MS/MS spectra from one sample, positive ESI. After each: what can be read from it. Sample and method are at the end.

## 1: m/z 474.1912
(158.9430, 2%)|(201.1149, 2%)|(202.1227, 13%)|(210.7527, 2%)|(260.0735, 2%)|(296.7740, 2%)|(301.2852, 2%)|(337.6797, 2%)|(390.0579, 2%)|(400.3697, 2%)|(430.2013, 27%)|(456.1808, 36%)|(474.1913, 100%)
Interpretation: Best ion formula, uncertain: C28H28NO6+. (p = 0.61). tR 624 s.
Assigned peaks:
  202.1227 C13H16NO+
  456.1808 C28H26NO5+ loss of H2O
  474.1913 C28H28NO6+ (precursor)
Ranked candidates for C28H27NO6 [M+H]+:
  12% CCCCc1ccc(CC2=C(c3ccc4c(c3)OCO4)C(=O)OC2(O)c2ccc(OC)cc2)cn1
  88% none of these

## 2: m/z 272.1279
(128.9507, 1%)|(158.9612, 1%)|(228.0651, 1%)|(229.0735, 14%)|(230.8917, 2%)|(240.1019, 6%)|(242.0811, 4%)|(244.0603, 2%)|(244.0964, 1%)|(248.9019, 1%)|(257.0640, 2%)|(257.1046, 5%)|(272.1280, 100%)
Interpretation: Likely formula C16H17NO3 ([M+H]+, ion C16H18NO3+). (p = 0.73). tR 637 s.
Assigned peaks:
  229.0735 C13H11NO3+•
  240.1019 C15H14NO2+ loss of CH4O
  272.1280 C16H18NO3+ (precursor)
Ranked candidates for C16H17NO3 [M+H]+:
  4% 2-(2-methoxy-4-propan-2-ylphenyl)pyridine-4-carboxylic acid, COc1cc(C(C)C)ccc1-c1cc(C(=O)O)ccn1
  3% 5-(2-methoxy-5-propan-2-ylphenyl)pyridine-3-carboxylic acid, COc1ccc(C(C)C)cc1-c1cncc(C(=O)O)c1
  3% 2-(2-methoxy-5-propan-2-ylphenyl)pyridine-4-carboxylic acid, COc1ccc(C(C)C)cc1-c1cc(C(=O)O)ccn1
  90% none of these

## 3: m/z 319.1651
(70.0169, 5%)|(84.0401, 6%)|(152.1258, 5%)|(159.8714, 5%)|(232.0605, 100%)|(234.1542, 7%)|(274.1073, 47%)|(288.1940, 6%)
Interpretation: Likely formula C17H22N2O4 ([M+H]+, ion C17H23N2O4+). (p = 0.74). tR 631 s.
Assigned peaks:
  232.0605 C12H10NO4+ loss of C5H13N
Ranked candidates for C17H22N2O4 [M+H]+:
  20% CCCOc1cc(C(=O)O)cc2ccc(=O)n(CCN(C)C)c12
  8% CC(C)Oc1cc(C(=O)O)cc2ccc(=O)n(CCN(C)C)c12
  72% none of these

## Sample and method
Organism or sample type: Gossypium
Mass spectrometer: Q Exactive
Preparation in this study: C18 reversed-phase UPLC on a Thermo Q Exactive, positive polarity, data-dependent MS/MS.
Run details: method: C18 reversed phase UPLC, positive mode, Q Exactive; material: cotton leaves
Dataset: Massive Cotton pos gutcontent faeces
